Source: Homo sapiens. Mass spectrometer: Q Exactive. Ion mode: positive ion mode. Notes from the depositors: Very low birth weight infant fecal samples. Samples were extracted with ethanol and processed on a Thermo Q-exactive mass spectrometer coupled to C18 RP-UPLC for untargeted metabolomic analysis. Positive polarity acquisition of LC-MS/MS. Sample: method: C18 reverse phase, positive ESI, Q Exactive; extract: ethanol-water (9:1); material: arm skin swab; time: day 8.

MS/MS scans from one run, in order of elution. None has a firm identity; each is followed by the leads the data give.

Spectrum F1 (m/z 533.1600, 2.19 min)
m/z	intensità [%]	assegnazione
59.0497	48	C3H7O+
89.0598	58	C4H9O2+
103.0754	54	C5H11O2+
127.0393	19	C6H7O3+
133.0860	38	C6H13O3+
149.0962	25	C10H13O+
191.1434	27	C13H19O+
209.1538	41	C13H21O2+
267.1570	30	C13H24NaO4+
533.1630	100	C24H30NaO12+ (precursor)
Result: C24H30NaO12+; most likely C24H30O12 as [M+Na]+. No structure assigned. Likely class: Tannins. This ion alone may not settle the call.

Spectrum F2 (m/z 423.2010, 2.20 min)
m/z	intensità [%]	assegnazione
107.0492	6	C7H7O+
131.0493	6	C9H7O+
161.0598	7	C10H9O2+
163.0755	17	C10H11O2+
167.0704	100	C9H11O3+
168.0738	10
181.0860	6	C10H13O3+
193.0861	21	C11H13O3+
Result: [M+H]+ of C22H30O8; best candidate, uncertain: 5,5'-Dimethoxysecoisolariciresinol, COc1cc(CC(CO)C(CO)Cc2cc(OC)c(O)c(OC)c2)cc(OC)c1O. Likely class: Dibenzylbutane lignans.
Ranked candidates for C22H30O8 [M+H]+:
0.56 5,5'-Dimethoxysecoisolariciresinol, COc1cc(CC(CO)C(CO)Cc2cc(OC)c(O)c(OC)c2)cc(OC)c1O
0.04 COc1cc(CC(O)C(O)CC(O)CCc2cc(OC)c(O)c(OC)c2)ccc1O
0.40 not listed

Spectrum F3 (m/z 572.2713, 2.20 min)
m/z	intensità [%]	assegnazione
161.0599	6	C10H9O2+
163.0755	20	C10H11O2+
167.0704	100	C9H11O3+
168.0738	9
179.0704	5	C10H11O3+
181.0860	9	C10H13O3+
193.0860	25	C11H13O3+
355.1545	9
387.1806	7
405.1911	16	C22H29O7+
Result: Tentatively Ssioriside, COc1cc(CC(CO)C(COC2OCC(O)C(O)C2O)Cc2cc(OC)c(O)c(OC)c2)cc(OC)c1O or a related isomer (C27H38O12, [M+NH4]+). Likely class: Lignan glycosides.
Ranked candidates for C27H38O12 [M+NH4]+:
0.69 Ssioriside, COc1cc(CC(CO)C(COC2OCC(O)C(O)C2O)Cc2cc(OC)c(O)c(OC)c2)cc(OC)c1O
0.31 not listed

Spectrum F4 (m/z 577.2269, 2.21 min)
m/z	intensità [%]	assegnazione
89.0598	5	C4H9O2+
133.0865	3	C6H13O3+
151.0392	16	C8H7O3+
234.0860	4	C11H15NaO4+•
243.0844	4	C9H16NaO6+
267.1565	11	C13H24NaO4+
316.0607	7
333.1282	4
445.1849	3
577.2267	100	C27H38NaO12+ (precursor)
Result: Tentatively Ssioriside, COc1cc(CC(CO)C(COC2OCC(O)C(O)C2O)Cc2cc(OC)c(O)c(OC)c2)cc(OC)c1O or a related isomer (C27H38O12, [M+Na]+).
Ranked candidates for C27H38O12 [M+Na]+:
0.41 Ssioriside, COc1cc(CC(CO)C(COC2OCC(O)C(O)C2O)Cc2cc(OC)c(O)c(OC)c2)cc(OC)c1O
0.59 not listed

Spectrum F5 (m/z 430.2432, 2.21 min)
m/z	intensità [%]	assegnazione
81.0702	9	C6H9+
84.0811	7	C5H10N+ tetrahydropyridinium (piperidine type)
87.0442	7	C4H7O2+ from *CCC(=O)OC
102.0915	8	C5H12NO+
115.0391	11	C5H7O3+ from *C(=O)CCC(=O)OC
123.1170	27	C9H15+
159.0655	25	C7H11O4+ from *CCOC(=O)CCC(=O)OC
216.1235	100	C10H18NO4+
217.1268	11
430.2442	25	C21H36NO8+ (precursor)
Result: Likely COC(=O)CCC(=O)OCCN1C(C)(C)CC(OC(=O)CCC(=O)OC)CC1(C)C (C21H35NO8, [M+H]+). Likely class: Carboxylic acids and derivatives.
Ranked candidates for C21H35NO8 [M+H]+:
0.78 COC(=O)CCC(=O)OCCN1C(C)(C)CC(OC(=O)CCC(=O)OC)CC1(C)C
0.22 not listed

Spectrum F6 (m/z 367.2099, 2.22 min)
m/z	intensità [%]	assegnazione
87.0442	2	C4H7O2+
89.0598	3	C4H9O2+
99.0442	3	C5H7O2+
103.0391	2	C4H7O3+
109.0651	2	C7H9O+
133.0862	2	C6H13O3+
236.1392	3
349.1613	2
349.1996	5	C18H30NaO5+ (H2O lost)
367.2098	100	C18H32NaO6+ (precursor)
Result: C18H32NaO6+; most likely C18H32O6 as [M+Na]+. No structure assigned.

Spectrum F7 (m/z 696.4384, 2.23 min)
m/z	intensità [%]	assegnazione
87.0443	16	C4H7O2+
89.0599	100	C4H9O2+ from *CCOCCO
131.0704	5	C6H11O3+
133.0860	56	C6H13O3+ from *CCOCCOCCO
177.1124	14	C8H17O4+ from *CCOCCOCCOCCO
Result: Likely HO-PEG15-OH, OCCOCCOCCOCCOCCOCCOCCOCCOCCOCCOCCOCCOCCOCCOCCO (C30H62O16, [M+NH4]+). Likely class: Organooxygen compounds.
Ranked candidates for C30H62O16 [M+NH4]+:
0.89 HO-PEG15-OH, OCCOCCOCCOCCOCCOCCOCCOCCOCCOCCOCCOCCOCCOCCOCCO
0.11 not listed

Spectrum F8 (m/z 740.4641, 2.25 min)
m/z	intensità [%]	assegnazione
87.0442	18	C4H7O2+
89.0599	100	C4H9O2+ from *CCOCCO
131.0704	4	C6H11O3+
133.0860	55	C6H13O3+ from *CCOCCOCCO
177.1123	14	C8H17O4+ from *CCOCCOCCOCCO
Result: Likely HO-PEG16-OH, OCCOCCOCCOCCOCCOCCOCCOCCOCCOCCOCCOCCOCCOCCOCCOCCO (C32H66O17, [M+NH4]+). Likely class: Organooxygen compounds.
Ranked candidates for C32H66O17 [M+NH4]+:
0.84 HO-PEG16-OH, OCCOCCOCCOCCOCCOCCOCCOCCOCCOCCOCCOCCOCCOCCOCCOCCO
0.16 not listed

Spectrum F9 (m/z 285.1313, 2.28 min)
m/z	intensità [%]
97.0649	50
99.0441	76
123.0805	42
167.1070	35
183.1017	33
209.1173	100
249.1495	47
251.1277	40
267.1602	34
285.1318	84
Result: Small ions: 97.0649 C6H9O+. No confident formula. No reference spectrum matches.

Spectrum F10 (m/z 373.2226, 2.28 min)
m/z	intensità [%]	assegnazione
95.0856	19	C7H11+
109.1013	73	C8H13+
119.0856	37	C9H11+
121.1012	12	C9H13+
133.1012	18	C10H13+
135.1169	100	C10H15+
137.0961	14	C9H13O+
175.1483	52	C13H19+
193.1588	66	C13H21O+
211.1695	68	C13H23O2+
Result: C19H33O7+; most likely C19H32O7 as [M+H]+. No structure assigned. Likely class: Fatty Acyls.
Ranked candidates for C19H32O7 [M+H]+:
0.12 CC1=CC(=O)CC(C)(C)C1CCC(C)OC1OC(CO)C(O)C(O)C1O
0.88 not listed

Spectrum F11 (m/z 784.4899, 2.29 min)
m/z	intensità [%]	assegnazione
87.0442	21	C4H7O2+
89.0598	100	C4H9O2+ from *CCOCCO
131.0703	5	C6H11O3+
133.0860	57	C6H13O3+ from *CCOCCOCCO
177.1124	15	C8H17O4+ from *CCOCCOCCOCCO
Result: Likely HO-PEG17-OH, OCCOCCOCCOCCOCCOCCOCCOCCOCCOCCOCCOCCOCCOCCOCCOCCOCCO (C34H70O18, [M+NH4]+). Likely class: Organooxygen compounds.
Ranked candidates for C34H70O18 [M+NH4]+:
0.87 HO-PEG17-OH, OCCOCCOCCOCCOCCOCCOCCOCCOCCOCCOCCOCCOCCOCCOCCOCCOCCO
0.13 not listed

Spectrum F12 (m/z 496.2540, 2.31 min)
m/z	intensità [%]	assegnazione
107.0492	100	C7H7O+
108.0525	7
133.0648	20	C9H9O+
147.0805	10	C10H11O+
161.0962	6	C11H13O+
187.1119	24	C13H15O+
281.1533	18
Result: Tentatively OCC1OC(OC(CCc2ccc(O)cc2)CC(O)CCc2ccc(O)cc2)C(O)C(O)C1O or a related isomer (C25H34O9, [M+NH4]+).
Ranked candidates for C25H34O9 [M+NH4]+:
0.52 OCC1OC(OC(CCc2ccc(O)cc2)CC(O)CCc2ccc(O)cc2)C(O)C(O)C1O
0.06 OCC1OC(OC(CCc2ccc(O)cc2)C(O)CCCc2ccc(O)cc2)C(O)C(O)C1O
0.42 not listed

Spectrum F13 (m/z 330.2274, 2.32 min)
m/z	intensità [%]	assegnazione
99.0442	13	C5H7O2+
123.0806	14	C8H11O+
141.0910	14	C8H13O2+
167.1068	22	C10H15O2+
209.1173	63
249.1483	23	C15H21O3+ (C2H11NO2 lost)
267.1589	100	C15H23O4+ (C2H9NO lost)
268.1624	18
277.1795	18	C17H25O3+ (2 H2O + NH3 lost)
330.2274	17	C17H32NO5+ (precursor)
Result: C17H32NO5+; most likely C17H28O5 as [M+NH4]+. No structure assigned.
Ranked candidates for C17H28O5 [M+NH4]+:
0.23 Arteether, CCOC1OC2OC3(C)CCC4C(C)CCC(C1C)C24OO3
0.77 not listed

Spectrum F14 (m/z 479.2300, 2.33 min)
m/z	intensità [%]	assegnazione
87.0442	9	C4H7O2+
89.0599	8	C4H9O2+
107.0492	100	C7H7O+
108.0525	7
131.0492	6	C9H7O+
133.0649	20	C9H9O+
147.0805	10	C10H11O+
149.0598	7	C9H9O2+
187.1118	24	C13H15O+
281.1535	8	C19H21O2+
Result: Tentatively OCC1OC(OC(CCc2ccc(O)cc2)CC(O)CCc2ccc(O)cc2)C(O)C(O)C1O or a related isomer (C25H34O9, [M+H]+).
Ranked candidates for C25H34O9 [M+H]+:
0.19 OCC1OC(OC(CCc2ccc(O)cc2)CC(O)CCc2ccc(O)cc2)C(O)C(O)C1O
0.81 not listed

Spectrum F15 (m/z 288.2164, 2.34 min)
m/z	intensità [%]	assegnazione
125.0599	10	C7H9O2+
137.0962	18	C9H13O+
149.0963	10	C10H13O+
189.1275	9	C13H17O+ (C2H13NO3 lost)
207.1382	75	C13H19O2+ (C2H11NO2 lost)
208.1416	12
225.1488	100	C13H21O3+ (C2H9NO lost)
226.1523	17
252.1310	11
270.1416	16
Result: C15H30NO4+; most likely C15H26O4 as [M+NH4]+. No structure assigned.

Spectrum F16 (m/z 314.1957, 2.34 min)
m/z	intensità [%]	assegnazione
95.0856	4	C7H11+
105.0336	7	C7H5O+
107.0492	100	C7H7O+
133.0649	67	C9H9O+
149.0599	44	C9H9O2+
177.0912	4
191.1068	5
Result: C16H28NO5+; most likely C16H24O5 as [M+NH4]+. No structure assigned.

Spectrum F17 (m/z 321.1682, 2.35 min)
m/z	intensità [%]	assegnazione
83.0494	24	C5H7O+
99.0442	29	C5H7O2+
101.0598	36	C5H9O2+
107.0858	19	C8H11+
109.0650	20	C7H9O+
121.1014	19	C9H13+
123.0418	100	C5H8NaO2+
181.0496	43	C9H9O4+
223.0945	26	C10H16NaO4+ (C6H10O lost)
305.1735	21
Result: Tentative composition C16H26NaO5+. This ion alone may not settle the call.

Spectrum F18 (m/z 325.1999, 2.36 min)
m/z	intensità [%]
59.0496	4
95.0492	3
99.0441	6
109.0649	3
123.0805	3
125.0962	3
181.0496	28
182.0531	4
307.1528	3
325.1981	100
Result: Candidate ion formulas, none certain: C18H29O5+ (86% of fragment height). Under C18H29O5+: fragments: 181.0496 C9H9O4+, 125.0962 C8H13O+, 123.0805 C8H11O+, 109.0649 C7H9O+, 99.0441 C5H7O2+, 95.0492 C6H7O+, 59.0496 C3H7O+. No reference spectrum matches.

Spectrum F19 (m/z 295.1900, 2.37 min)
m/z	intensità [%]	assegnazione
93.0700	37	C7H9+
95.0856	49	C7H11+
99.0442	81	C5H7O2+
107.0857	47	C8H11+
109.0649	40	C7H9O+
123.0805	43	C8H11O+
125.0962	61	C8H13O+
135.0805	60	C9H11O+
159.1170	46	C12H15+
237.0912	100
Result: C17H27O4+; most likely C17H26O4 as [M+H]+. No structure assigned.

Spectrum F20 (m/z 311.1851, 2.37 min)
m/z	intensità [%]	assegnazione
95.0856	23	C7H11+
107.0856	25	C8H11+
109.1014	22	C8H13+
121.1012	24	C9H13+
125.0598	62	C7H9O2+
125.0962	33	C8H13O+
163.1120	24	C11H15O+
209.1174	100	C12H17O3+
293.1746	29	C17H25O4+ (H2O lost)
311.1831	27	C17H27O5+ (precursor)
Result: Tentative composition C17H27O5+. This scan alone may not settle the call.

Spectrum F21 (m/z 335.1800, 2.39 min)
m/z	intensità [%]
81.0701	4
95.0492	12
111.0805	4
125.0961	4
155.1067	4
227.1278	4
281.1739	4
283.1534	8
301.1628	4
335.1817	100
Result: Small ions: 81.0701 C6H9+. No confident formula. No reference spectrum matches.

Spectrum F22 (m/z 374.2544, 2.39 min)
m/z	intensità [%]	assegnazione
99.0441	37	C5H7O2+
107.0856	21	C8H11+
125.0598	23	C7H9O2+
125.0960	29	C8H13O+
153.0911	24	C9H13O2+
167.1068	23	C10H15O2+
209.1172	100
293.1747	81	C17H25O4+ (C2H11NO2 lost)
311.1851	86	C17H27O5+ (C2H9NO lost)
329.1959	26	C17H29O6+ (C2H7N lost)
Result: C19H36NO6+; most likely C19H32O6 as [M+NH4]+. No structure assigned.

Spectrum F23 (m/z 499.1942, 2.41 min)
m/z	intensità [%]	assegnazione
87.0442	6	C4H7O2+
89.0598	10	C4H9O2+
103.0390	5	C4H7O3+
133.0859	6	C6H13O3+
151.0391	58	C8H7O3+
152.0425	30
169.0495	8	C8H9O4+
185.0811	7	C9H13O4+
186.0843	5
499.1937	100	C25H32NaO9+ (precursor)
Result: C25H32NaO9+; most likely C25H32O9 as [M+Na]+. No structure assigned. This ion alone may not settle the call.

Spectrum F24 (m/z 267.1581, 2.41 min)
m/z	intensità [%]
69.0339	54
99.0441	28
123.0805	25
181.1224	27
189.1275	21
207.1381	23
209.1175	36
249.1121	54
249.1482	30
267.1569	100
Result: Mass differences fit H2O to 249.1482, C2H4O2 to 207.1381. Small ions: 69.0339 C4H5O+. No confident formula. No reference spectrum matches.

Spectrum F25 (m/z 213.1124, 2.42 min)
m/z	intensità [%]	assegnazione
93.0700	24	C7H9+
105.0336	32	C7H5O+
106.0369	45
107.0856	22	C8H11+
121.1012	39	C9H13+ (C2H4O4 lost)
131.0856	35	C10H11+ (CH6O4 lost)
149.0600	25	C9H9O2+ (C2H8O2 lost)
149.0962	100	C10H13O+ (CH2O2 + H2O lost)
150.0632	83
213.1123	85	C11H17O4+ (precursor)
Result: C11H17O4+; most likely C11H16O4 as [M+H]+. No structure assigned.

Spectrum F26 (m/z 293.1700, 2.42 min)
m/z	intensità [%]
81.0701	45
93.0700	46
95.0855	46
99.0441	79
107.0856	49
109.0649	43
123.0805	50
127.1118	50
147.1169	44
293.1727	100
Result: Small ions: 147.1169 C11H15+, 107.0856 C8H11+, 95.0855 C7H11+, 93.0700 C7H9+, 81.0701 C6H9+. Candidate ion formulas, none certain: C12H25N2O6+ (95% of fragment height). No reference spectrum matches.

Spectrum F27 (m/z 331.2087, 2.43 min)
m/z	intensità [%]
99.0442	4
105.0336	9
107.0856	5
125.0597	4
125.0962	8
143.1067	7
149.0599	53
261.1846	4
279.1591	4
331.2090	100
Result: Ion formula C15H32NaO6+; adduct and structure open. This ion alone may not settle the call.

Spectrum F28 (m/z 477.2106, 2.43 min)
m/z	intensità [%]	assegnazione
85.0286	22	C4H5O2+
99.0805	30	C6H11O+
151.0392	50	C8H7O3+
211.0759	28	C14H11O2+
223.0757	27	C15H11O2+
237.0909	34	C16H13O2+
251.1071	20	C17H15O2+
279.1376	100	C19H19O2+
297.1483	91	C19H21O3+
373.1044	24
Result: Tentative composition C25H33O9+. This scan alone may not settle the call.

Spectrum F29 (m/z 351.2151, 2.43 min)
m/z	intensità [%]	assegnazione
99.0441	1	C5H7O2+
105.0336	4	C7H5O+
149.0598	1	C9H9O2+
167.0682	1	C7H12NaO3+
207.1360	2	C11H20NaO2+
230.0699	2
333.1671	2
333.2040	7	C18H30NaO4+ (H2O lost)
334.2061	2
351.2148	100	C18H32NaO5+ (precursor)
Result: C18H32NaO5+; most likely C18H32O5 as [M+Na]+. No structure assigned.

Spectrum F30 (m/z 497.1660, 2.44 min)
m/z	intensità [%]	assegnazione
81.0337	4	C5H5O+
89.0598	5	C4H9O2+
125.0599	4	C7H9O2+
151.0391	100	C8H7O3+
152.0424	7
153.0547	7	C8H9O3+
169.0497	13	C8H9O4+
185.0809	17	C9H13O4+
295.0812	7	C14H15O7+
Result: Tentatively COc1cc(C(=O)OCC2OC(Oc3cc(OC)c(OC)c(OC)c3)C(O)C(O)C2O)ccc1O or a related isomer (C23H28O12, [M+H]+). Likely class: Tannins.
Ranked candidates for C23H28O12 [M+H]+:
0.52 COc1cc(C(=O)OCC2OC(Oc3cc(OC)c(OC)c(OC)c3)C(O)C(O)C2O)ccc1O
0.48 not listed
